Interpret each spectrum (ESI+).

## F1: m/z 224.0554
(110.0606 11) <C6H8NO+>
(123.0443 13) <C7H7O2+>
(125.0615 10)
(137.0473 35) <C7H7NO2+•>
(138.0553 24) <C7H8NO2+ (C3H2O3 lost)>
(147.0441 13) <C9H7O2+ (CH3NO3 lost)>
(164.0365 13)
(165.0424 17) <C8H7NO3+•>
(166.0134 11) <C7H4NO4+ (C3H6O lost)>
(166.0499 38) <C8H8NO3+ (C2H2O2 lost)>
(175.0390 25)
(178.0524 27)
(179.0576 27) <C9H9NO3+•>
(180.0654 48) <C9H10NO3+ (CO2 lost)>
(181.0394 13)
(193.0371 17) <C9H7NO4+•>
(196.0605 74) <C9H10NO4+ (CO lost)>
(197.0641 11)
(207.0653 32)
(208.0637 93)
(209.0318 10) <C9H7NO5+•>
(224.0553 100) <C10H10NO5+ (precursor)>
Annotation: Ion formula probably C10H10NO5+. Retention 1.6 min.

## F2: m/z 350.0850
(79.0554 1) <C6H7+>
(83.0460 1) <C3H8NaO+>
(83.0505 4)
(84.0821 1)
(85.0299 3)
(97.0298 1)
(109.0302 1)
(109.0661 1)
(127.0400 1) <C6H7O3+>
(129.1398 1)
(134.0632 1)
(144.0823 1)
(147.0464 1)
(153.0564 3)
(162.0569 3)
(185.0448 7) <C8H9O5+>
(188.0319 11) <C8H7NNaO3+>
(189.0358 1)
(199.9392 1)
(300.0269 3)
(350.0846 100) <C14H17NNaO8+ (precursor)>
Annotation: Ion C14H17NNaO8+, likely [M+Na]+ of C14H17NO8; structure open. This scan alone may not settle the call. Retention 1.5 min.
Structure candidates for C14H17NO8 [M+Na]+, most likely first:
  HBOA + O-Hex, O=C1Nc2ccccc2OC1OC1OC(CO)C(O)C(O)C1O (0.31)
  O=C1Oc2ccccc2NC1OC1OC(CO)C(O)C(O)C1O (0.05)
  other (0.64)

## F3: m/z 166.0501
(84.9603 33)
(95.0496 7) <C6H7O+ (C2HNO2 lost)>
(102.9707 9)
(107.0861 3)
(110.0605 11) <C6H8NO+ (C2O2 lost)>
(116.9664 5)
(120.0446 74) <C7H6NO+ (CH2O2 lost)>
(120.0810 15)
(120.9811 5)
(121.0481 6)
(121.0651 3)
(122.0603 6) <C7H8NO+ (CO2 lost)>
(123.0445 7) <C7H7O2+ (HNCO lost)>
(138.0548 3)
(139.9825 3)
(143.9966 3)
(147.0445 3)
(148.0393 63) <C8H6NO2+ (H2O lost)>
(149.0242 5) <C8H5O3+ (NH3 lost)>
(149.0429 7)
(151.0266 4)
(166.0499 100) <C8H8NO3+ (precursor)>
Annotation: Ion formula probably C8H8NO3+. Retention 1.6 min.
Structure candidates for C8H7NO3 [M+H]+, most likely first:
  Coixol, COc1ccc2nc(O)oc2c1 (0.35)
  other (0.65)

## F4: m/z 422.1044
(85.0298 2)
(86.0976 1)
(98.0613 1)
(137.0497 1)
(153.0560 1)
(174.0529 7) <C8H9NNaO2+>
(181.0398 4)
(183.1508 3)
(196.0605 17) <C9H10NO4+>
(197.0671 5) <C6H13O7+>
(211.1476 5)
(213.1239 8)
(224.0555 37) <C10H10NO5+>
(225.0588 8)
(227.0540 2) <C8H12NaO6+>
(242.0709 4)
(310.1812 5)
(336.1060 11) <C14H19NNaO7+ (C3H2O3 lost)>
(354.1095 1)
(378.1165 34) <C16H21NNaO8+ (CO2 lost)>
(379.1269 8)
(422.1053 100) <C17H21NNaO10+ (precursor)>
Annotation: Ion C17H21NNaO10+, likely [M+Na]+ of C17H21NO10; structure open. This scan alone may not settle the call. Retention 1.5 min.

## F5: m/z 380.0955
(79.0558 1)
(81.0715 1)
(85.0290 3) <C4H5O2+>
(97.0298 1)
(109.0290 3) <C6H5O2+>
(127.0395 4) <C6H7O3+>
(134.0619 3)
(141.0565 1)
(152.0720 1)
(155.0724 2) <C11H9N+•>
(162.0556 1) <C9H8NO2+>
(167.1083 1)
(177.0559 1) <C10H9O3+>
(185.0421 7) <C6H10NaO5+>
(185.1194 1)
(200.0346 2) <C11H6NO3+>
(218.0425 16) <C9H9NNaO4+>
(219.0489 2) <C6H12NaO7+>
(220.0584 5) <C9H11NNaO4+>
(260.0956 2)
(337.0954 2)
(380.0953 100) <C15H19NNaO9+ (precursor)>
Annotation: Ion C15H19NNaO9+, likely [M+Na]+ of C15H19NO9; structure open. Retention 1.6 min.
Structure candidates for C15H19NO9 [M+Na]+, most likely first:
  cyclo-dopa 5-O-glucoside, O=C(O)C1Cc2cc(OC3OC(CO)C(O)C(O)C3O)c(O)cc2N1 (0.04)
  COc1cc(C(=O)CN=O)ccc1OC1OC(CO)C(O)C(O)C1O (0.03)
  COc1cc(C=C[N+](=O)[O-])ccc1OC1OC(CO)C(O)C(O)C1O (0.03)
  other (0.90)

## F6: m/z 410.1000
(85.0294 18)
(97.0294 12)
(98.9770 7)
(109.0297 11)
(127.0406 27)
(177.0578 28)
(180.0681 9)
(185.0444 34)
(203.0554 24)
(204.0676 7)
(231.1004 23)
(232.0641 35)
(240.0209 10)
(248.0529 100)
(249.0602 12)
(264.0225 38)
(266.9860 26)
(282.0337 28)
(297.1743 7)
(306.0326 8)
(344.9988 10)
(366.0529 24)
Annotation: Fragments with one fitting formula: 97.0294 C5H5O2+, 85.0294 C4H5O2+. Retention 1.7 min.

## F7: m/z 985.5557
(98.0980 4)
(100.0770 1)
(112.1135 1)
(120.0582 1)
(155.1178 9) <C8H15N2O+>
(212.1777 1)
(214.1946 4)
(229.2059 5)
(251.0702 6) <C16H11O3+>
(265.0857 16)
(266.0940 3)
(322.1489 3)
(450.2473 3)
(464.2538 5)
(465.2645 2)
(476.2638 3)
(493.2809 100)
(494.2172 1)
(494.2842 35)
(495.2972 4)
Annotation: Ion formula probably C56H73N8O8+. Retention 1.6 min.

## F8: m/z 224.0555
(123.0458 11)
(125.0600 12) <C7H9O2+ (C3HNO3 lost)>
(137.0473 33) <C7H7NO2+•>
(138.0553 25) <C7H8NO2+ (C3H2O3 lost)>
(148.0412 16)
(158.0834 13)
(164.0343 11) <C8H6NO3+ (C2H4O2 lost)>
(165.0425 16) <C8H7NO3+•>
(166.0135 13) <C7H4NO4+ (C3H6O lost)>
(166.0499 39) <C8H8NO3+ (C2H2O2 lost)>
(175.0390 28)
(178.0524 29)
(179.0601 30)
(180.0298 11) <C8H6NO4+ (C2H4O lost)>
(180.0655 57) <C9H10NO3+ (CO2 lost)>
(181.0368 15) <C8H7NO4+•>
(193.0398 18)
(196.0604 75) <C9H10NO4+ (CO lost)>
(207.0657 34)
(208.0603 100)
(209.0320 16) <C9H7NO5+•>
(224.0553 96) <C10H10NO5+ (precursor)>
Annotation: Ion formula C10H10NO5+; adduct and structure open. Retention 1.7 min.

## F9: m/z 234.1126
(85.0296 1)
(87.0455 3)
(88.0228 1)
(97.0294 1)
(98.9768 2)
(111.0448 1)
(113.9651 1)
(116.9875 2)
(130.0866 5) <C6H12NO2+>
(145.0285 8) <C9H5O2+ (C4H11NO lost)>
(155.0727 2)
(158.9988 2)
(173.0829 2)
(177.0074 3)
(177.0328 2)
(177.0547 65) <C10H9O3+ (C3H7N lost)>
(178.0585 7)
(180.0681 2)
(208.0639 6)
(217.1093 1)
(219.0908 1)
(234.1125 100) <C13H16NO3+ (precursor)>
Annotation: Ion formula probably C13H16NO3+. This scan alone may not settle the call. Retention 1.5 min.

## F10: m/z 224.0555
(110.0608 16) <C6H8NO+>
(137.0474 32) <C7H7NO2+•>
(138.0554 25) <C7H8NO2+ (C3H2O3 lost)>
(148.0392 14) <C8H6NO2+ (C2H4O3 lost)>
(153.0568 12)
(155.9769 11)
(158.0835 15)
(164.0346 12) <C8H6NO3+ (C2H4O2 lost)>
(165.0442 15)
(166.0136 13) <C7H4NO4+ (C3H6O lost)>
(166.0501 43) <C8H8NO3+ (C2H2O2 lost)>
(175.0391 27)
(178.0500 31) <C9H8NO3+ (CH2O2 lost)>
(179.0575 30) <C9H9NO3+•>
(180.0296 11) <C8H6NO4+ (C2H4O lost)>
(180.0656 54) <C9H10NO3+ (CO2 lost)>
(181.0367 13) <C8H7NO4+•>
(193.0371 18) <C9H7NO4+•>
(196.0605 77) <C9H10NO4+ (CO lost)>
(207.0655 27)
(208.0639 100)
(224.0555 94) <C10H10NO5+ (precursor)>
Annotation: Ion formula C10H10NO5+; adduct and structure open. Retention 1.5 min.
Structure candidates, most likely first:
  6,7-dimethoxy-4H-1,4-benzoxazine-2,3-dione, COc1cc2[nH]c(=O)c(=O)oc2cc1OC as [M+H]+ (0.10)
  2,4-Dihydroxy-6,7-dimethoxy-2H-1,4-benzoxazin-3(4H)-one, COc1cc2c(cc1OC)N(O)C(=O)C(O)O2 as [M+H-H2O]+ (0.04)
  2,4-Dihydroxy-7,8-dimethoxy-2H-1,4-benzoxazin-3(4H)-one, COc1ccc2c(c1OC)OC(O)C(=O)N2O as [M+H-H2O]+ (0.04)
  other (0.82)

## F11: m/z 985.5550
(98.0981 5)
(100.0770 1)
(112.1133 2)
(155.1180 9) <C8H15N2O+>
(214.1943 2)
(229.2068 6)
(251.0742 6)
(265.0854 14)
(266.0916 2)
(322.1483 1)
(450.2469 2)
(464.2639 6)
(465.2665 2)
(476.2688 2)
(493.2811 100)
(494.2838 34)
(495.2957 1)
(647.9076 1)
(699.4839 1)
(849.5701 1)
(926.5808 1)
Annotation: Ion formula probably C56H73N8O8+. Retention 1.5 min.

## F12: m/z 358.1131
(85.0290 5) <C4H5O2+>
(97.0300 2)
(106.0304 2)
(109.0303 1)
(122.0616 1)
(124.0411 3)
(127.0394 2)
(140.0724 7)
(145.0304 1)
(145.0515 1)
(150.0550 22) <C8H8NO2+>
(151.0603 2)
(177.0547 3)
(178.0499 100) <C9H8NO3+>
(179.0534 13)
(196.0604 9) <C9H10NO4+>
(197.0835 1)
(198.0760 9) <C9H12NO4+>
(250.0755 1)
(268.0869 2)
Annotation: Likely HMBOA + O-Hex, COc1ccc2c(c1)OC(OC1OC(CO)C(O)C(O)C1O)C(=O)N2 or a close isomer (C15H19NO9, [M+H]+). Retention 1.6 min.
Structure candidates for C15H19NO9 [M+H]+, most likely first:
  HMBOA + O-Hex, COc1ccc2c(c1)OC(OC1OC(CO)C(O)C(O)C1O)C(=O)N2 (0.74)
  COc1ccc2c(c1)OC(C1OC(CO)C(O)C(O)C1O)C(=O)N2O (0.03)
  other (0.23)

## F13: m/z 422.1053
(85.0298 2)
(86.0978 5)
(116.0721 2)
(126.0569 3)
(174.0526 6) <C8H9NNaO2+>
(181.0369 5) <C8H7NO4+•>
(183.1520 8)
(196.0603 21) <C9H10NO4+>
(197.0639 4)
(211.1441 9)
(213.1232 18)
(224.0349 2)
(224.0552 37) <C10H10NO5+>
(225.0586 9)
(227.0564 3) <C10H11O6+>
(242.0696 6)
(310.1753 9)
(336.1045 9) <C14H19NNaO7+ (C3H2O3 lost)>
(378.0707 2)
(378.1156 32) <C16H21NNaO8+ (CO2 lost)>
(379.1190 7)
(422.1055 100) <C17H21NNaO10+ (precursor)>
Annotation: Ion C17H21NNaO10+, likely [M+Na]+ of C17H21NO10; structure open. This scan alone may not settle the call. Retention 1.7 min.

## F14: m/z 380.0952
(81.0348 1)
(81.0709 1)
(85.0289 3) <C4H5O2+>
(97.0296 1) <C5H5O2+>
(109.0288 2) <C6H5O2+>
(127.0392 3) <C6H7O3+>
(134.0601 3) <C8H8NO+>
(177.0568 1)
(182.0828 1)
(185.0422 7) <C6H10NaO5+>
(200.0323 2) <C9H7NNaO3+>
(216.0883 2)
(217.0944 1)
(218.0224 1)
(218.0425 17) <C9H9NNaO4+>
(219.0487 2)
(234.1266 1)
(260.0956 2)
(286.0955 1)
(380.0950 100) <C15H19NNaO9+ (precursor)>
Annotation: Tentatively HMBOA + O-Hex, COc1ccc2c(c1)OC(OC1OC(CO)C(O)C(O)C1O)C(=O)N2 or a related isomer (C15H19NO9, [M+Na]+). Retention 1.7 min.
Structure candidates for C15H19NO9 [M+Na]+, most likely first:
  HMBOA + O-Hex, COc1ccc2c(c1)OC(OC1OC(CO)C(O)C(O)C1O)C(=O)N2 (0.66)
  cyclo-dopa 5-O-glucoside, O=C(O)C1Cc2cc(OC3OC(CO)C(O)C(O)C3O)c(O)cc2N1 (0.08)
  O=C1Nc2ccc(CO)cc2OC1OC1OC(CO)C(O)C(O)C1O (0.03)
  other (0.23)

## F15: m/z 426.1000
(85.0297 11)
(109.0298 6)
(127.0403 8) <C7H6NNa+•>
(163.0414 6)
(177.0358 6)
(177.0563 10)
(183.0350 5)
(185.0421 60) <C6H10NaO5+>
(191.0574 12) <C10H9NO3+•>
(203.0560 21) <C8H11O6+>
(231.0511 28) <C9H11O7+>
(234.9930 8)
(264.0521 21) <C12H10NO6+>
(334.0471 6)
(343.1662 6)
(348.3536 5)
(380.0907 5)
(382.0269 7)
(409.1008 5)
(426.1000 100) <C16H21NNaO11+ (precursor)>
Annotation: Ion C16H21NNaO11+, likely [M+Na]+ of C16H21NO11; structure open. This scan alone may not settle the call. Retention 1.7 min.

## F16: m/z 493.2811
(84.0813 4) <C5H10N+>
(98.0969 9) <C6H12N+>
(100.0761 6) <C5H10NO+>
(112.1124 6) <C7H14N+>
(119.0494 9) <C8H7O+>
(120.0575 6) <C8H8O+•>
(129.1387 4) <C7H17N2+>
(155.1179 21) <C8H15N2O+>
(212.1757 4) <C11H22N3O+>
(214.1914 6) <C11H24N3O+>
(229.2023 12) <C11H25N4O+>
(251.0702 14) <C16H11O3+>
(252.0735 3)
(265.0858 36) <C17H13O3+>
(266.0892 7)
(322.1433 5)
(419.1963 3) <C25H27N2O4+ (C3H10N2 lost)>
(450.2384 5) <C26H32N3O4+ (C2H5N lost)>
(464.2544 8) <C27H34N3O4+ (CH3N lost)>
(465.2579 3)
(476.2545 5) <C28H34N3O4+ (NH3 lost)>
(493.2810 100) <C28H37N4O4+ (precursor)>
Annotation: Tentatively O=C1C2c3cc(ccc3OC2c2ccc(O)cc2)C2CC(O)=NCCCN1CCCCNCCCN2 or a related isomer (C28H36N4O4, [M+H]+). Class: 2-arylbenzofuran flavonoids. Retention 1.7 min.
Structure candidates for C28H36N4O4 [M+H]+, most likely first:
  O=C1C2c3cc(ccc3OC2c2ccc(O)cc2)C2CC(O)=NCCCN1CCCCNCCCN2 (0.35)
  O=C1CC2NCCCNCCCCN(CCCN1)C(=O)C=Cc1ccc(O)c(c1)Oc1ccc2cc1 (0.12)
  O=C1CC2NCCCNCCCCN(CCCN1)C(=O)C1c3c(cccc32)OC1c1ccc(O)cc1 (0.11)
  O=C1CC2NCCCCNCCCN(CCCN1)C(=O)C1c3cc2ccc3OC1c1ccc(O)cc1 (0.06)
  other (0.36)

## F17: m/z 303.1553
(85.0655 1)
(86.0606 7) <C4H8NO+>
(95.0496 4) <C6H7O+>
(101.0601 1)
(113.0601 18) <C6H9O2+>
(114.0554 23) <C5H8NO2+>
(115.0588 1)
(116.0710 2)
(127.0390 1)
(131.0817 100) <C5H11N2O2+>
(132.0853 6)
(155.0816 4) <C7H11N2O2+>
(166.0503 1)
(173.0922 44) <C7H13N2O3+>
(174.0961 4)
(191.1027 8) <C7H15N2O4+>
(215.0372 1)
Annotation: Tentatively CC(=O)NC(CCCN(O)C(=O)C=C(C)CCO)C(=O)O (C13H22N2O6, [M+H]+). Retention 1.5 min.
Structure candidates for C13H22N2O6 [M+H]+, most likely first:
  CC(=O)NC(CCCN(O)C(=O)C=C(C)CCO)C(=O)O (0.58)
  other (0.42)

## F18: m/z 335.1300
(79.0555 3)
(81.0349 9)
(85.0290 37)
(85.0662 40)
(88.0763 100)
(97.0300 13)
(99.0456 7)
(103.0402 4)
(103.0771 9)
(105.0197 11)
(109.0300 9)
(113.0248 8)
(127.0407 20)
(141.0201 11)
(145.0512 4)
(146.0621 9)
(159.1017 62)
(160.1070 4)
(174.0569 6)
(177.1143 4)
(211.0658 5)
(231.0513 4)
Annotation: Fragments with one fitting formula: 88.0763 C4H10NO+, 85.0290 C4H5O2+. Retention 1.5 min.

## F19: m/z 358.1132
(85.0290 7) <C4H5O2+>
(97.0299 3)
(106.0300 1)
(124.0409 4)
(127.0406 3)
(140.0705 7) <C7H10NO2+>
(144.0827 4)
(145.0512 1)
(150.0551 21) <C8H8NO2+>
(151.0598 1)
(163.0404 1)
(177.0550 5) <C10H9O3+>
(178.0287 3)
(178.0499 100) <C9H8NO3+>
(179.0533 13)
(196.0605 19) <C9H10NO4+>
(197.0656 1)
(198.0759 9) <C9H12NO4+>
(238.0740 1)
(268.0848 1)
Annotation: Likely HMBOA + O-Hex, COc1ccc2c(c1)OC(OC1OC(CO)C(O)C(O)C1O)C(=O)N2 or a close isomer (C15H19NO9, [M+H]+). Retention 1.5 min.
Structure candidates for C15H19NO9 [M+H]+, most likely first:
  HMBOA + O-Hex, COc1ccc2c(c1)OC(OC1OC(CO)C(O)C(O)C1O)C(=O)N2 (0.73)
  COc1ccc2c(c1)OC(C1OC(CO)C(O)C(O)C1O)C(=O)N2O (0.03)
  other (0.24)

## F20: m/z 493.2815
(84.0813 4) <C5H10N+>
(98.0969 11) <C6H12N+>
(100.0761 6) <C5H10NO+>
(112.1124 7) <C7H14N+>
(119.0494 11) <C8H7O+>
(120.0576 7) <C8H8O+•>
(129.1387 5) <C7H17N2+>
(155.1178 24) <C8H15N2O+>
(212.1757 4) <C11H22N3O+>
(214.1912 6) <C11H24N3O+>
(229.2022 13) <C11H25N4O+>
(251.0700 15) <C16H11O3+>
(252.0734 3)
(265.0857 39) <C17H13O3+>
(266.0891 8)
(322.1436 5) <C20H20NO3+>
(419.1958 3) <C25H27N2O4+ (C3H10N2 lost)>
(450.2384 6) <C26H32N3O4+ (C2H5N lost)>
(464.2543 8) <C27H34N3O4+ (CH3N lost)>
(465.2576 3)
(476.2544 4) <C28H34N3O4+ (NH3 lost)>
(493.2809 100) <C28H37N4O4+ (precursor)>
Annotation: Tentatively O=C1C2c3cc(ccc3OC2c2ccc(O)cc2)C2CC(O)=NCCCN1CCCCNCCCN2 or a related isomer (C28H36N4O4, [M+H]+). Class: 2-arylbenzofuran flavonoids. Retention 1.5 min.
Structure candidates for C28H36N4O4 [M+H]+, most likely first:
  O=C1C2c3cc(ccc3OC2c2ccc(O)cc2)C2CC(O)=NCCCN1CCCCNCCCN2 (0.35)
  O=C1CC2NCCCNCCCCN(CCCN1)C(=O)C=Cc1ccc(O)c(c1)Oc1ccc2cc1 (0.12)
  O=C1CC2NCCCNCCCCN(CCCN1)C(=O)C1c3c(cccc32)OC1c1ccc(O)cc1 (0.11)
  O=C1CC2NCCCCNCCCN(CCCN1)C(=O)C1c3cc2ccc3OC1c1ccc(O)cc1 (0.06)
  other (0.36)

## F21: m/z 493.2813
(84.0813 4) <C5H10N+>
(98.0969 11) <C6H12N+>
(100.0761 6) <C5H10NO+>
(112.1124 6) <C7H14N+>
(119.0494 10) <C8H7O+>
(120.0576 7) <C8H8O+•>
(129.1387 5) <C7H17N2+>
(155.1179 24) <C8H15N2O+>
(212.1758 4) <C11H22N3O+>
(214.1914 6) <C11H24N3O+>
(229.2022 13) <C11H25N4O+>
(251.0702 16) <C16H11O3+>
(252.0737 3)
(265.0858 40) <C17H13O3+>
(266.0892 9)
(322.1436 5) <C20H20NO3+>
(419.1960 4) <C25H27N2O4+ (C3H10N2 lost)>
(450.2388 6) <C26H32N3O4+ (C2H5N lost)>
(464.2545 9) <C27H34N3O4+ (CH3N lost)>
(465.2575 4)
(476.2542 4) <C28H34N3O4+ (NH3 lost)>
(493.2809 100) <C28H37N4O4+ (precursor)>
Annotation: Tentatively O=C1C2c3cc(ccc3OC2c2ccc(O)cc2)C2CC(O)=NCCCN1CCCCNCCCN2 or a related isomer (C28H36N4O4, [M+H]+). Class: 2-arylbenzofuran flavonoids. Retention 1.6 min.
Structure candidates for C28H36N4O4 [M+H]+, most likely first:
  O=C1C2c3cc(ccc3OC2c2ccc(O)cc2)C2CC(O)=NCCCN1CCCCNCCCN2 (0.35)
  O=C1CC2NCCCNCCCCN(CCCN1)C(=O)C=Cc1ccc(O)c(c1)Oc1ccc2cc1 (0.12)
  O=C1CC2NCCCNCCCCN(CCCN1)C(=O)C1c3c(cccc32)OC1c1ccc(O)cc1 (0.11)
  O=C1CC2NCCCCNCCCN(CCCN1)C(=O)C1c3cc2ccc3OC1c1ccc(O)cc1 (0.06)
  other (0.36)

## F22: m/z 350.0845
(81.0347 1)
(83.0502 1) <C5H7O+>
(84.0821 1)
(85.0298 2)
(86.0979 1)
(97.0296 1)
(100.0771 1)
(112.1137 3)
(127.0398 1) <C6H7O3+>
(129.1387 4)
(133.1037 1)
(147.0456 1)
(153.0567 2)
(170.0220 1) <C8H5NNaO2+>
(177.0561 1)
(185.0419 6) <C6H10NaO5+>
(188.0319 14) <C8H7NNaO3+>
(189.0377 1)
(204.1051 3)
(275.1779 1)
(333.1056 1)
(350.0847 100) <C14H17NNaO8+ (precursor)>
Annotation: Ion formula probably C14H17NNaO8+. Retention 1.6 min.
Structure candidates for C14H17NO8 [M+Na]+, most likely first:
  HBOA + O-Hex, O=C1Nc2ccccc2OC1OC1OC(CO)C(O)C(O)C1O (0.18)
  O=C1Oc2ccccc2NC1OC1OC(CO)C(O)C(O)C1O (0.06)
  other (0.76)

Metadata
Sample origin: Zea mays
Instrument: Q-Exactive
Method: Q-Exactive LC-MS/MS
Health: healthy
Dataset: 3D-Maize I
